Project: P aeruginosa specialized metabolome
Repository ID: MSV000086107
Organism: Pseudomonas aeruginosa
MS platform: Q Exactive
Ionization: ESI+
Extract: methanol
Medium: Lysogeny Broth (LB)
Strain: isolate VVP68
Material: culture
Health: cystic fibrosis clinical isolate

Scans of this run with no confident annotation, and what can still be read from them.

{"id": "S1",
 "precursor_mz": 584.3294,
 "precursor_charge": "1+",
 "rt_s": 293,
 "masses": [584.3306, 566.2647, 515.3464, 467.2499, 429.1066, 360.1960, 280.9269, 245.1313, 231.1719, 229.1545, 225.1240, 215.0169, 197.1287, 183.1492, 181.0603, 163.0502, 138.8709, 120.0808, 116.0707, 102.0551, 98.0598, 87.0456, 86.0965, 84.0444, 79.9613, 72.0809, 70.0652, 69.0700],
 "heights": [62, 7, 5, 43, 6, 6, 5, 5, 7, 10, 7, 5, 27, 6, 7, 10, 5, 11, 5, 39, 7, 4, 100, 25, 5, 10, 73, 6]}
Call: Low-mass fragments fit 120.0808 C8H10N+, 116.0707 C5H10NO2+, 102.0551 C4H8NO2+, 86.0965 C5H12N+, 84.0444 C4H6NO+, 72.0809 C4H10N+, 70.0652 C4H8N+, 69.0700 C5H9+. Often a marker: 86.0965 (leucine or isoleucine immonium), 84.0444 (glutamate or glutamine fragment), 70.0652 (proline immonium); isomers are possible.

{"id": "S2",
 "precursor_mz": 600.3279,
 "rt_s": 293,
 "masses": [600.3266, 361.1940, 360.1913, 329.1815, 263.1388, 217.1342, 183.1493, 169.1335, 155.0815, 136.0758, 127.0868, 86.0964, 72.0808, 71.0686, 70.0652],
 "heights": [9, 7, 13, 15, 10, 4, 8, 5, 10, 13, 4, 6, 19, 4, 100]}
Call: Low-mass fragments fit 155.0815 C7H11N2O2+, 136.0758 C8H10NO+, 86.0964 C5H12N+, 72.0808 C4H10N+, 70.0652 C4H8N+. Often a marker: 70.0652 (proline immonium); isomers are possible.

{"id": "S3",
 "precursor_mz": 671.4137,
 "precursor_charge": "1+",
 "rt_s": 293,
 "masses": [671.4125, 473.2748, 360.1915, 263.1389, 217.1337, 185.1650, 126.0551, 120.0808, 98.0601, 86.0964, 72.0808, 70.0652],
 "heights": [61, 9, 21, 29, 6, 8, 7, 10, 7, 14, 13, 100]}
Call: Ion C35H55N6O7+, likely [M+H]+ of C35H54N6O7; structure open. This scan alone may not settle the call. (p = 0.86).
Peak assignments: m/z 671.4125 C35H55N6O7+ (precursor); m/z 473.2748 C25H37N4O5+; m/z 360.1915 C19H26N3O4+; m/z 263.1389 C14H19N2O3+; m/z 217.1337 C13H17N2O+; m/z 185.1650 C10H21N2O+; m/z 126.0551 C6H8NO2+; m/z 120.0808 C8H10N+; m/z 98.0601 C5H8NO+; m/z 86.0964 C5H12N+; m/z 72.0808 C4H10N+; m/z 70.0652 C4H8N+
